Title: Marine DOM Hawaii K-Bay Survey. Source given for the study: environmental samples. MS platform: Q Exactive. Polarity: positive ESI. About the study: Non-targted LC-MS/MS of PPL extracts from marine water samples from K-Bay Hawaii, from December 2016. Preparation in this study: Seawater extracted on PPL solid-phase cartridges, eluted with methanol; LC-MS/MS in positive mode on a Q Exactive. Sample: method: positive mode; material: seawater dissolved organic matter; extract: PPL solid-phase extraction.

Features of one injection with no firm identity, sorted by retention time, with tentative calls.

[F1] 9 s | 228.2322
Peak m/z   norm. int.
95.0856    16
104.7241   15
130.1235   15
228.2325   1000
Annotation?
C14H30NO+; most likely C14H29NO as [M+H]+. No structure assigned. A better scan would help confirm this.
Possible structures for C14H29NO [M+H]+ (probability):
- 18% N-octylhexanamide, CCCCCCCCNC(=O)CCCCC
- 16% N-heptylheptanamide, CCCCCCCNC(=O)CCCCCC
- 10% N-decylbutanamide, CCCCCCCCCCNC(=O)CCC
- 7% Tetradecanamide, CCCCCCCCCCCCCC(N)=O
- 49% not listed
Fragment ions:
- 95.0856 C7H11+
- 130.1235 C7H16NO+
- 228.2325 C14H30NO+ precursor

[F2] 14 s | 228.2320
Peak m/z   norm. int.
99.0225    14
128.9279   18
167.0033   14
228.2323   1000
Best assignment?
Ion formula C14H30NO+; adduct and structure open. A better scan would help confirm this.

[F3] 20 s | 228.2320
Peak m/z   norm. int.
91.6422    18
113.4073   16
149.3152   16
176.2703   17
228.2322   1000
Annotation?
Ion formula C14H30NO+; adduct and structure open. A better scan would help confirm this.

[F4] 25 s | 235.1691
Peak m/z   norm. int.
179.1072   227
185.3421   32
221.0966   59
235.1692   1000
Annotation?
C15H23O2+; most likely C15H22O2 as [M+H]+. No structure assigned. A better scan would help confirm this.
Fragment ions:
- 179.1072 C11H15O2+
- 235.1692 C15H23O2+ precursor

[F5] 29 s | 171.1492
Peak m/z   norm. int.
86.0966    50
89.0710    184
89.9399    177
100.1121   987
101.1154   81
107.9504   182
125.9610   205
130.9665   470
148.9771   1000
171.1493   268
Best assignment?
C9H19N2O+; most likely C9H18N2O as [M+H]+. No structure assigned. Some main peaks are unassigned, so the spectrum may be mixed.

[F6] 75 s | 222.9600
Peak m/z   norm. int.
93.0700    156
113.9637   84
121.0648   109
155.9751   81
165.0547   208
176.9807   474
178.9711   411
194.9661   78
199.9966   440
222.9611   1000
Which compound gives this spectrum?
Reads as inorganic or metal-containing ion.

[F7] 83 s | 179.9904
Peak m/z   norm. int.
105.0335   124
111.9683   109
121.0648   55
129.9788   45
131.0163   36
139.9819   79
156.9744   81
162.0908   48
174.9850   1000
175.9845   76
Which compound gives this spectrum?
Reads as inorganic or metal-containing ion.

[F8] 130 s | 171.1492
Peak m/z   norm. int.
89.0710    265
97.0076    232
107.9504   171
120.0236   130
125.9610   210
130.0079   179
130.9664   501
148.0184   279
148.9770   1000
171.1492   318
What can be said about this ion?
Ion formula probably C9H19N2O+. Some main peaks are unassigned, so the spectrum may be mixed.

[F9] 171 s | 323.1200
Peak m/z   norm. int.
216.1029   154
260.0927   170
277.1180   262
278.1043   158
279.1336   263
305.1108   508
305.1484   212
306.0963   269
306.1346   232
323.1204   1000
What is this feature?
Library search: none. Tentative formulas, best first: C13H20N2NaO6+, score 0.21. Losses from the precursor: H2O to 305.1108.

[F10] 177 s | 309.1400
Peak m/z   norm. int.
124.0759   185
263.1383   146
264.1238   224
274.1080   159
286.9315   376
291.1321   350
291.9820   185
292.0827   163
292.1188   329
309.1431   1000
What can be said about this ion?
Probably not a sample metabolite as such: calcium adduct ion, CaC12H29O4S+.

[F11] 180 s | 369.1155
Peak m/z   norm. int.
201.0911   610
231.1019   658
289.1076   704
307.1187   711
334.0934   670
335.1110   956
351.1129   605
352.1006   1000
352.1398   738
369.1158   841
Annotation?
Reads as metal adduct ion.

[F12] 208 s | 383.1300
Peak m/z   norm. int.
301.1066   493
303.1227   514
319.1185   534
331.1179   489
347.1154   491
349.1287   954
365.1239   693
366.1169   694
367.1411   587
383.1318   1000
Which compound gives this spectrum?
Probably not a sample metabolite as such: calcium adduct ion, CaC16H27N2O4S+.

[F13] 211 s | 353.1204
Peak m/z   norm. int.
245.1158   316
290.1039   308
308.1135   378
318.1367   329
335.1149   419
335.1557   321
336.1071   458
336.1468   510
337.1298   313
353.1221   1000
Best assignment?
Ion formula probably C17H21O8+. A better scan would help confirm this.

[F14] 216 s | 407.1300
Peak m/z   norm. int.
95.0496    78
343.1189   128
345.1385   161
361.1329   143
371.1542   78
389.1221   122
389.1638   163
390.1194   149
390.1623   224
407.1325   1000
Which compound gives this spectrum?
Ion formula probably C18H24NaO9+. A better scan would help confirm this.

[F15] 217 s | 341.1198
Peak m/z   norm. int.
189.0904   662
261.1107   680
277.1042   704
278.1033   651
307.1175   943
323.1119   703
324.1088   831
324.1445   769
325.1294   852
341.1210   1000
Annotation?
Probably not a sample metabolite as such: calcium adduct ion, CaC14H25N2O3S+.

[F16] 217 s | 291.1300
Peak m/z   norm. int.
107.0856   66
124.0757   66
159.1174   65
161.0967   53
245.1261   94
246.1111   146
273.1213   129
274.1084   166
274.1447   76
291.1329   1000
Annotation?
Probably not a sample metabolite as such: calcium adduct ion, CaC12H27O3S+.

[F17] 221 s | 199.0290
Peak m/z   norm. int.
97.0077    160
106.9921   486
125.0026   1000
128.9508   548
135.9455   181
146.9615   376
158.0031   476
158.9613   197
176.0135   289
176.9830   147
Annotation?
Reads as inorganic or metal-containing ion. A better scan would help confirm this.

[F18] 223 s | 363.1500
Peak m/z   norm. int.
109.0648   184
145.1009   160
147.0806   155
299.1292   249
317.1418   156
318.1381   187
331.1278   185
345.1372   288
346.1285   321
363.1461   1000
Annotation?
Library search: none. No confident formula. By mass alone: 145.1009 C11H13+.

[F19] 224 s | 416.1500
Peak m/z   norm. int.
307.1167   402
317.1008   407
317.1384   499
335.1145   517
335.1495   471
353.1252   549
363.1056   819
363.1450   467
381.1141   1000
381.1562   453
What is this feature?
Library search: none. Tentative formulas, best first: C22H26NO5S+, score 0.09. Losses from the precursor: H2O + NH3 to 381.1141.

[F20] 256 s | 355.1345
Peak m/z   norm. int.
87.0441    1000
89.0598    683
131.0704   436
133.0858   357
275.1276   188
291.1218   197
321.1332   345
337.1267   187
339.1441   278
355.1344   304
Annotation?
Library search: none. No confident formula. By mass alone: 89.0598 C4H9O2+, 87.0441 C4H7O2+.

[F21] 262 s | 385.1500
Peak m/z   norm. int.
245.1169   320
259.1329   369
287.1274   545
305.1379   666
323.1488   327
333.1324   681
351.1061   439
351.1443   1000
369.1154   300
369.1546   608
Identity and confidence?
Reads as metal adduct ion.

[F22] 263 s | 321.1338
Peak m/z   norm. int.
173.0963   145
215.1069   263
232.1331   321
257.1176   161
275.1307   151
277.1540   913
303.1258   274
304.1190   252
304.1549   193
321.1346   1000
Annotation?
Ion formula probably C17H21O6+.

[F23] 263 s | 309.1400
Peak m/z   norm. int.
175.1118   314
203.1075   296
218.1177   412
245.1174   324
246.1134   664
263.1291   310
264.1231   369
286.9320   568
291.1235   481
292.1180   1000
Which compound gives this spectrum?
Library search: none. No confident formula.

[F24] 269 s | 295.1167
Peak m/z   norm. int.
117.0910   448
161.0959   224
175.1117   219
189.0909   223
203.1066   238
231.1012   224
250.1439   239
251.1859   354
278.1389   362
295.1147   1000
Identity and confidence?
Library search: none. No confident formula. Losses from the precursor: CH2O2 + H2O to 231.1012.

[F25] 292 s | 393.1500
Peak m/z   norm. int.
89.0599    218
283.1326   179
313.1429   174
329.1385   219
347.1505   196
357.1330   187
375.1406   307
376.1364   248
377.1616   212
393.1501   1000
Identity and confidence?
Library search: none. No confident formula. Losses from the precursor: H2O to 375.1406. By mass alone: 89.0599 C4H9O2+.

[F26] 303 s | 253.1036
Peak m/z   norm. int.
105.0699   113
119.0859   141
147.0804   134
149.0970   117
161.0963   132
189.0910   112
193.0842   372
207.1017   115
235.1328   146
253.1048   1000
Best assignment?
C11H18NaO5+; most likely C11H18O5 as [M+Na]+. No structure assigned.
Fragment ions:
- 105.0699 C8H9+
- 119.0859 C9H11+
- 147.0804 C10H11O+
- 149.0970 C10H13O+
- 161.0963 C11H13O+
- 193.0842 C9H14NaO3+
- 253.1048 C11H18NaO5+ precursor

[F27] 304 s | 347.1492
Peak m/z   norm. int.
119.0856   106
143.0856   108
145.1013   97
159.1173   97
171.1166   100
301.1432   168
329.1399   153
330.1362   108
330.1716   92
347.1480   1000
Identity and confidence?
C19H23O6+; most likely C19H22O6 as [M+H]+. No structure assigned.
Possible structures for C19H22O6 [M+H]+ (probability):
- 7% Abyssomicin C atrop, CC1CC(C)C(=O)C2=C3OC4C(C)CC3(OC2=O)C(C=CC1=O)C4O
- 6% CC1=CC(=O)CC2C1CCC(C)C21CC(C2=CC(=O)OC2O)OC1=O
- 4% Ponalactone A, CC(C)C1OC(=O)C=C2C1=CC1OC(=O)C3(C)C(O)C4OC4C2(C)C13
- 83% not listed
Fragment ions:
- 119.0856 C9H11+
- 143.0856 C11H11+
- 145.1013 C11H13+
- 159.1173 C12H15+
- 171.1166 C13H15+
- 301.1432 C18H21O4+
- 329.1399 C19H21O5+
- 347.1480 C19H23O6+ precursor

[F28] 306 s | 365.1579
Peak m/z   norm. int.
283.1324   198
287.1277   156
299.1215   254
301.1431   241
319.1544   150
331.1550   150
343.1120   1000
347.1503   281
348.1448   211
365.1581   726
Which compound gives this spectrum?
Ion formula probably C19H25O7+.
Fragment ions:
- 283.1324 C18H19O3+
- 287.1277 C17H19O4+
- 301.1431 C18H21O4+
- 319.1544 C18H23O5+
- 347.1503 C19H23O6+
- 365.1581 C19H25O7+ precursor

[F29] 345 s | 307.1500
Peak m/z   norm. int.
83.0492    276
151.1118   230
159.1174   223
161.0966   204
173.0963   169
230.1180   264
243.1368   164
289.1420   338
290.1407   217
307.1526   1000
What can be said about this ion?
Ion formula probably C15H24NaO5+. A better scan would help confirm this.
Fragment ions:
- 83.0492 C5H7O+
- 151.1118 C10H15O+
- 159.1174 C12H15+
- 161.0966 C11H13O+
- 173.0963 C12H13O+
- 243.1368 C14H20NaO2+
- 289.1420 C15H22NaO4+
- 307.1526 C15H24NaO5+ precursor

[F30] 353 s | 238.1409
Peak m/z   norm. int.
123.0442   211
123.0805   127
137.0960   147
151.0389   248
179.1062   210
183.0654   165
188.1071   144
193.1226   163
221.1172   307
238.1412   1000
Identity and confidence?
C11H21NNaO3+; most likely C11H21NO3 as [M+Na]+. No structure assigned.
Fragment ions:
- 123.0442 C7H7O2+
- 123.0805 C8H11O+
- 137.0960 C9H13O+
- 179.1062 C11H15O2+
- 238.1412 C11H21NNaO3+ precursor

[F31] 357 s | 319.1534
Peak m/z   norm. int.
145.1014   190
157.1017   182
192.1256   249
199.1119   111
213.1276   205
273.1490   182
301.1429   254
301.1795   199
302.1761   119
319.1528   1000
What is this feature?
C18H23O5+; most likely C18H22O5 as [M+H]+. No structure assigned.
Possible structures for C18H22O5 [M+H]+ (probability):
- 26% Laurycolactone A, CC1=CC(=O)C2(C)C1CC(=O)C1(C)C3C(=O)OC(C3C)C(O)C21
- 4% CC1CC(=O)C2CC(=O)C3CC4OC(=O)C(C)C4C3C2(C)C1=O
- 70% not listed
Fragment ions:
- 145.1014 C11H13+
- 157.1017 C12H13+
- 199.1119 C14H15O+
- 213.1276 C15H17O+
- 273.1490 C17H21O3+
- 301.1429 C18H21O4+
- 319.1528 C18H23O5+ precursor

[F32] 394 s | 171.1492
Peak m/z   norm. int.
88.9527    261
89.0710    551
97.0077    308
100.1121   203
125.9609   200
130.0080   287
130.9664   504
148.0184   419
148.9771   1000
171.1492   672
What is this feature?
C9H19N2O+; most likely C9H18N2O as [M+H]+. No structure assigned. Some main peaks are unassigned, so the spectrum may be mixed.

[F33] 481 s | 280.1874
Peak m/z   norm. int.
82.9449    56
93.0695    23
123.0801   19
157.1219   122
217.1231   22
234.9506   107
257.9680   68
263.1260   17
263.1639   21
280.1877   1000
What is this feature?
[M+Na]+ of C14H27NO3: N-Lauroylglycine, CCCCCCCCCCCC(=O)NCC(=O)O, or an isomer much like it.

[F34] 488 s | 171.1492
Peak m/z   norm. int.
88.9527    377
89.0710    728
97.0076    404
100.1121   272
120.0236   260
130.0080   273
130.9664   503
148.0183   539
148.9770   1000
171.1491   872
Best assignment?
C9H19N2O+; most likely C9H18N2O as [M+H]+. No structure assigned. Some main peaks are unassigned, so the spectrum may be mixed.
